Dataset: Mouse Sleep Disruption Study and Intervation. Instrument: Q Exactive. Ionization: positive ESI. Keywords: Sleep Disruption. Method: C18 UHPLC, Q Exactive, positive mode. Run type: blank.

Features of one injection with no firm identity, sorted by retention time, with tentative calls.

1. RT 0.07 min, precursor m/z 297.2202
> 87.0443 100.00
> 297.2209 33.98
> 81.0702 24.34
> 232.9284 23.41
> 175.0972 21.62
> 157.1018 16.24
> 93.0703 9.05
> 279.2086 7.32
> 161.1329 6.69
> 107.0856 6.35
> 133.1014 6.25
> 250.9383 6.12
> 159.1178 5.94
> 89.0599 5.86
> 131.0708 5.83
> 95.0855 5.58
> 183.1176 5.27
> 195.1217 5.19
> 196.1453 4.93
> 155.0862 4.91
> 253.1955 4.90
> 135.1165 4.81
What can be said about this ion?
Fragments with one fitting formula: 161.1329 C12H17+, 159.1178 C12H15+, 157.1018 C12H13+, 133.1014 C10H13+, 107.0856 C8H11+, 95.0855 C7H11+, 93.0703 C7H9+, 89.0599 C4H9O2+, 87.0443 C4H7O2+, 81.0702 C6H9+.

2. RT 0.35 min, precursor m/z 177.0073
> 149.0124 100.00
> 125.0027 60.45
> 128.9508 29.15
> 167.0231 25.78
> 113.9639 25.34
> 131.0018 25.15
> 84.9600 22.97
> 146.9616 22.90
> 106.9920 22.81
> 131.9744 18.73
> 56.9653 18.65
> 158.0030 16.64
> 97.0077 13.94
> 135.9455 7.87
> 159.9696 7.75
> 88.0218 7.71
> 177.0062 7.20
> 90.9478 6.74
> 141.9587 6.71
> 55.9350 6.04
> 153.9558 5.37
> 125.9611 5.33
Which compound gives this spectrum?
Reads as calcium adduct ion (CaC4H9O5+). Confidence 0.91.

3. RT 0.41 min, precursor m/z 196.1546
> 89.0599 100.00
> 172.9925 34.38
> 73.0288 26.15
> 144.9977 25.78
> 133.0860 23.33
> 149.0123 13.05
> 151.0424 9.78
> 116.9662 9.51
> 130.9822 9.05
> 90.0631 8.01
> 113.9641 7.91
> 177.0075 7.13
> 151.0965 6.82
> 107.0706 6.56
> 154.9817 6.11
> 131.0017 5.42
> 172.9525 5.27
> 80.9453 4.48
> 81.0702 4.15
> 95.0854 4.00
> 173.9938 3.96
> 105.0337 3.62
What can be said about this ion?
[M+NH4]+ of C8H18O4; a weak lead is 2-[2-(2-Ethoxyethoxy)ethoxy]ethanol, CCOCCOCCOCCO or something close to it. Confidence 0.67.
Peaks:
  151.0965 C6H15O4+
  133.0860 C6H13O3+
  107.0706 C4H11O3+
  95.0854 C7H11+
  89.0599 C4H9O2+
  81.0702 C6H9+
  73.0288 C3H5O2+
Chance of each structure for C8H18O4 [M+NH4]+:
  2-[2-(2-Ethoxyethoxy)ethoxy]ethanol, CCOCCOCCOCCO (0.42)
  none of these (0.58)

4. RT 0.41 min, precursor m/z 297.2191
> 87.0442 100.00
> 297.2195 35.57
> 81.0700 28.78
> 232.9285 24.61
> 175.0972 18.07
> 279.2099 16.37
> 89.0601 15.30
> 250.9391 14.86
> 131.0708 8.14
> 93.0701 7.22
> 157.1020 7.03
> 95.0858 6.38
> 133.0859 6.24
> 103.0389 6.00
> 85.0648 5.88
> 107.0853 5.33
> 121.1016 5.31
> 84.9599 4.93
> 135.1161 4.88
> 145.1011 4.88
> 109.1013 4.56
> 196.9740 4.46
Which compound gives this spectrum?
Fragments with one fitting formula: 131.0708 C6H11O3+, 121.1016 C9H13+, 107.0853 C8H11+, 103.0389 C4H7O3+, 95.0858 C7H11+, 93.0701 C7H9+, 89.0601 C4H9O2+, 87.0442 C4H7O2+, 81.0700 C6H9+. Commonly read as 89.0601 (polyethylene glycol unit), though other structures fit.

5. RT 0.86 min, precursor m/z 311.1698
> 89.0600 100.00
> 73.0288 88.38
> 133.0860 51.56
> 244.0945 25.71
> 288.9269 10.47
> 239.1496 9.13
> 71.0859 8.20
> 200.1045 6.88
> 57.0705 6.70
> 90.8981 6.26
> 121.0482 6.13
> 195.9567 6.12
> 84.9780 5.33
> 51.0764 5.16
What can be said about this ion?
[M+H]+ of C13H26O8; best candidate, uncertain: O=COCCOCCOCCOCCOCCOCCO. Likely class: Carboxylic acids and derivatives. Confidence 0.69.
Peaks:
  239.1496 C10H23O6+
  133.0860 C6H13O3+
  89.0600 C4H9O2+
  73.0288 C3H5O2+
  71.0859 C5H11+
  57.0705 C4H9+
Chance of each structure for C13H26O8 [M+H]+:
  O=COCCOCCOCCOCCOCCOCCO (0.69)
  O=C(O)CCOCCOCCOCCOCCOCCO (0.03)
  none of these (0.28)

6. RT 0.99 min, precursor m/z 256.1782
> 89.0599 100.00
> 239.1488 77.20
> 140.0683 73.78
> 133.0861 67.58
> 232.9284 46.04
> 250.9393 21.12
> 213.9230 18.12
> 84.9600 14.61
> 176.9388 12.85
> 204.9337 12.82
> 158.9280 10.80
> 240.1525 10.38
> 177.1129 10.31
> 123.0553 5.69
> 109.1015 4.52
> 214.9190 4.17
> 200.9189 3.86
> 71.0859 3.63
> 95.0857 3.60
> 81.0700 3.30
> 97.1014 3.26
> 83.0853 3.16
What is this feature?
Ion formula probably C11H22N5O2+. This scan alone may not settle the call.

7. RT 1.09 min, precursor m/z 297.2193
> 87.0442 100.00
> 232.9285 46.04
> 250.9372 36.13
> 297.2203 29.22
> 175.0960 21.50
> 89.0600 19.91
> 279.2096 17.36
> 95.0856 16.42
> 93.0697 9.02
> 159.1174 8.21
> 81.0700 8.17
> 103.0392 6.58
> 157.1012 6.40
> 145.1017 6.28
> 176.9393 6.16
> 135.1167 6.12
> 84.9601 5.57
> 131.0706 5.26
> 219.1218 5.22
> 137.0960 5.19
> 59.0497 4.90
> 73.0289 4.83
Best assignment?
Precursor loses H2O to 279.2096. Fragments with one fitting formula: 159.1174 C12H15+, 145.1017 C11H13+, 135.1167 C10H15+, 131.0706 C6H11O3+, 103.0392 C4H7O3+, 95.0856 C7H11+, 93.0697 C7H9+, 89.0600 C4H9O2+, 87.0442 C4H7O2+, 81.0700 C6H9+. Commonly read as 89.0600 (polyethylene glycol unit), though other structures fit.

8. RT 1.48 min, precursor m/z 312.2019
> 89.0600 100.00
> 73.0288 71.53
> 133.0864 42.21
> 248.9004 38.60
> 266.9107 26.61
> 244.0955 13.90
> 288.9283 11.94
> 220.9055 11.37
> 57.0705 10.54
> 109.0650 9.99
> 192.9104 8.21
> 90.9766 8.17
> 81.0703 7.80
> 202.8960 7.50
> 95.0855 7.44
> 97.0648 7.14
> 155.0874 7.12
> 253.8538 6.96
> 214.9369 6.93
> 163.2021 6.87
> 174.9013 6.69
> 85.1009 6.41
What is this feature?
C13H30NO7+; most likely C13H26O7 as [M+NH4]+. No structure assigned. Confidence 0.87.
Peaks:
  133.0864 C6H13O3+
  109.0650 C7H9O+
  97.0648 C6H9O+
  95.0855 C7H11+
  89.0600 C4H9O2+
  85.1009 C6H13+
  81.0703 C6H9+
  73.0288 C3H5O2+
  57.0705 C4H9+
Chance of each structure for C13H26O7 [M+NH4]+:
  O=CCCOCCOCCOCCOCCOCCO (in silico) (0.17)
  OCCOCCOCCOCCOCCOCC1CO1 (0.06)
  none of these (0.77)

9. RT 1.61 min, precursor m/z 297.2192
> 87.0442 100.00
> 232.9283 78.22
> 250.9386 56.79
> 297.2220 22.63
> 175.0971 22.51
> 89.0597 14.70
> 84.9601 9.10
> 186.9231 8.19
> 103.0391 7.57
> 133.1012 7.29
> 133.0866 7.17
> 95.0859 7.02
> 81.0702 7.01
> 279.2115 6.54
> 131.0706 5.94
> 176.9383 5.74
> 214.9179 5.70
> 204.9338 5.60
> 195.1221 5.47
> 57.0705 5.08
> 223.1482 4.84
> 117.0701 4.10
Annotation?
Fragments with one fitting formula: 133.1012 C10H13+, 133.0866 C6H13O3+, 131.0706 C6H11O3+, 103.0391 C4H7O3+, 95.0859 C7H11+, 89.0597 C4H9O2+, 87.0442 C4H7O2+, 81.0702 C6H9+, 57.0705 C4H9+.

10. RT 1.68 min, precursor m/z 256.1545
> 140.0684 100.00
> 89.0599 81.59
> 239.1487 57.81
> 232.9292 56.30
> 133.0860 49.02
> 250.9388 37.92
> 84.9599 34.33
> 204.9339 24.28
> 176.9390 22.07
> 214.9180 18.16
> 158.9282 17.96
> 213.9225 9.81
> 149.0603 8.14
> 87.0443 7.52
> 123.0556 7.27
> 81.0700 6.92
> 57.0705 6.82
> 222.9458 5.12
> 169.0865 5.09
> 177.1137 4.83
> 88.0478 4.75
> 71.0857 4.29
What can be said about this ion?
Ion formula probably C13H22NO4+. The call may need more than this one scan. Some main peaks are unassigned, so the spectrum may be mixed.

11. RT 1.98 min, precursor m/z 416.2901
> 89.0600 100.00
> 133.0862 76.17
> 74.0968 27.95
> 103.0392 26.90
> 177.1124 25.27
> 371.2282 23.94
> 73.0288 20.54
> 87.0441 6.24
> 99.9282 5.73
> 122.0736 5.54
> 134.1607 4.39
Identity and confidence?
Fragments with one fitting formula: 133.0862 C6H13O3+, 103.0392 C4H7O3+, 89.0600 C4H9O2+, 87.0441 C4H7O2+, 74.0968 C4H12N+, 73.0288 C3H5O2+. Commonly read as 133.0862 (polyethylene glycol unit), 89.0600 (polyethylene glycol unit), though other structures fit.

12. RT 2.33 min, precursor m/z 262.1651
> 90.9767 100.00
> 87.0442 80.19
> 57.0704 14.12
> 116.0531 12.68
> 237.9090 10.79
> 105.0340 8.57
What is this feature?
The ion is C12H24NO5+. This scan alone may not settle the call.

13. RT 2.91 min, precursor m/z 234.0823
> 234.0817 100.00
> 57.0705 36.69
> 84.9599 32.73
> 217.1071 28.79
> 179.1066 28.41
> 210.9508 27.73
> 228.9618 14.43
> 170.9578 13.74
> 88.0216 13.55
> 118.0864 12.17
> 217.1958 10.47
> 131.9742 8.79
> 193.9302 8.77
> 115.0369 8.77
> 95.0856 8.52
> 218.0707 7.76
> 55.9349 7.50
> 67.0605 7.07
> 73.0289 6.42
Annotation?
Ion formula probably C11H14NaO4+. What was isolated is the M+1 isotope of that ion.

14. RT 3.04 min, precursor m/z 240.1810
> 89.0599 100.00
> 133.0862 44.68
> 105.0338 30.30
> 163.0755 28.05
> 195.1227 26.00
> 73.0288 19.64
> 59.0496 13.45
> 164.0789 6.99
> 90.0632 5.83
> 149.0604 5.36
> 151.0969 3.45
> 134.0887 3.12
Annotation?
[M+NH4]+ of C10H22O5; a weak lead is 3,6,9,12-Tetraoxatetradecan-1-ol, CCOCCOCCOCCOCCO or something close to it. Likely class: Organooxygen compounds. Confidence 0.52.
Peaks:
  195.1227 C8H19O5+
  89.0599 C4H9O2+
  73.0288 C3H5O2+
  59.0496 C3H7O+
Chance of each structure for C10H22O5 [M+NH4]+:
  3,6,9,12-Tetraoxatetradecan-1-ol, CCOCCOCCOCCOCCO (0.43)
  none of these (0.57)

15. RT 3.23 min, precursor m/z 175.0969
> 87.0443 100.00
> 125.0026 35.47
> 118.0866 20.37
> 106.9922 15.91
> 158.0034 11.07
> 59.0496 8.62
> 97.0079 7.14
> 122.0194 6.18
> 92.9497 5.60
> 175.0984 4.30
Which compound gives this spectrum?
C8H15O4+; most likely C8H14O4 as [M+H]+. No structure assigned. Confidence 0.81.
Peaks:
  175.0984 precursor
  87.0443 C4H7O2+
  59.0496 C3H7O+
Chance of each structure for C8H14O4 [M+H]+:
  Fructone, CCOC(=O)CC1(C)OCCO1 (0.27)
  none of these (0.73)

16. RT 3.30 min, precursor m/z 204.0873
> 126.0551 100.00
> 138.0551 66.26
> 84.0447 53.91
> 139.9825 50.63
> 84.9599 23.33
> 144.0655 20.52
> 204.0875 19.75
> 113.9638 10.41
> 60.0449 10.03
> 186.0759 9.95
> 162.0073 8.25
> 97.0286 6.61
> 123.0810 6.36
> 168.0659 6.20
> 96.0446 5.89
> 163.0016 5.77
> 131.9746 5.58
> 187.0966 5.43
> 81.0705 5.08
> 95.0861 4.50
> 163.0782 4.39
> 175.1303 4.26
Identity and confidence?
[M+H-H2O]+ of C8H15NO6; a weak lead is N-acetylglucosamine, CC(=O)NC1C(O)OC(CO)C(O)C1O or something close to it. Likely class: Organooxygen compounds. Confidence 0.65.
Peaks:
  204.0875 precursor
  186.0759 C8H12NO4+
  168.0659 C8H10NO3+
  144.0655 C6H10NO3+
  138.0551 C7H8NO2+
  126.0551 C6H8NO2+
  97.0286 C5H5O2+
  96.0446 C5H6NO+
  95.0861 C7H11+
  84.0447 C4H6NO+
  81.0705 C6H9+
  60.0449 C2H6NO+
Chance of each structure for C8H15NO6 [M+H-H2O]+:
  N-acetylglucosamine, CC(=O)NC1C(O)OC(CO)C(O)C1O (0.26)
  N-Acetyl-D-Mannosamine, CC(=O)NC(C=O)C(O)C(O)C(O)CO (0.06)
  none of these (0.68)

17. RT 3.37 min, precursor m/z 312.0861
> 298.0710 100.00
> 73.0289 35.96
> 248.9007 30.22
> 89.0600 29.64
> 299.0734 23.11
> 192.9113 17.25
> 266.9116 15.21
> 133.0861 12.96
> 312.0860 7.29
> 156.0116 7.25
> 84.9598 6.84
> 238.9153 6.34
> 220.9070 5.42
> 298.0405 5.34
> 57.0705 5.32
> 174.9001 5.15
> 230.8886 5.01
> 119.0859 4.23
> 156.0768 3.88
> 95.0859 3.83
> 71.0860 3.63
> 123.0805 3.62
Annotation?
Ion formula probably C17H14NO5+. Confidence 0.51.
Peaks:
  312.0860 precursor
  298.0710 C16H12NO5+
  73.0289 C3H5O2+

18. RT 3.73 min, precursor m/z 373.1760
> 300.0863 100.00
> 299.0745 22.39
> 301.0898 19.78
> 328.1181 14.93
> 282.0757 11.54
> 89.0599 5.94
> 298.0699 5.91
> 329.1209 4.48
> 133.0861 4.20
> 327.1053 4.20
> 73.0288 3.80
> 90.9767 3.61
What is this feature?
Candidate ion formulas, none certain: C20H25N2O5+ (45% of fragment height). Precursor loses C2H7N to 328.1181. Fragments with one fitting formula: 89.0599 C4H9O2+.

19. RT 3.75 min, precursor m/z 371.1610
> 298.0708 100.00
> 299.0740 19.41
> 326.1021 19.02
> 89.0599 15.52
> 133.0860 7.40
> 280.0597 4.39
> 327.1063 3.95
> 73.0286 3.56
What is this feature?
C20H23N2O5+; most likely C20H19NO5 as [M+NH4]+. No structure assigned. Confidence 0.76.
Peaks:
  326.1021 C18H16NO5+
  298.0708 C16H12NO5+

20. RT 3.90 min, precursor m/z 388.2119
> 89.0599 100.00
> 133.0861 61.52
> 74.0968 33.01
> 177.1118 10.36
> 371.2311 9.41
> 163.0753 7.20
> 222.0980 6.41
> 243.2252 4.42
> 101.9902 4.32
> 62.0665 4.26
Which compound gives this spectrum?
Ion formula probably C22H30NO5+. Confidence 0.64.
Peaks:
  163.0753 C10H11O2+
  74.0968 C4H12N+

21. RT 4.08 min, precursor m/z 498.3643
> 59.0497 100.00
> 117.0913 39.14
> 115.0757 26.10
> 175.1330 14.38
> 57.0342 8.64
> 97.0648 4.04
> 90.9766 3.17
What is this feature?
C24H52NO9+; most likely C24H48O9 as [M+NH4]+. No structure assigned. Likely class: Organooxygen compounds. Confidence 0.88.
Peaks:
  175.1330 C9H19O3+
  117.0913 C6H13O2+
  115.0757 C6H11O2+
  97.0648 C6H9O+
  59.0497 C3H7O+
  57.0342 C3H5O+

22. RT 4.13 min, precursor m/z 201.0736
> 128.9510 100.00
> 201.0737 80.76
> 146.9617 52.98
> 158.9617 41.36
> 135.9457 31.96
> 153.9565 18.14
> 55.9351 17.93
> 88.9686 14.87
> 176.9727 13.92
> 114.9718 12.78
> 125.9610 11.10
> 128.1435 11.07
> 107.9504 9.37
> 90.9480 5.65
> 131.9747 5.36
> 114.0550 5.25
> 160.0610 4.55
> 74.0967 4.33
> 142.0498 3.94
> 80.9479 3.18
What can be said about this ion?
Likely inorganic or metal-containing ion. Confidence 0.80.
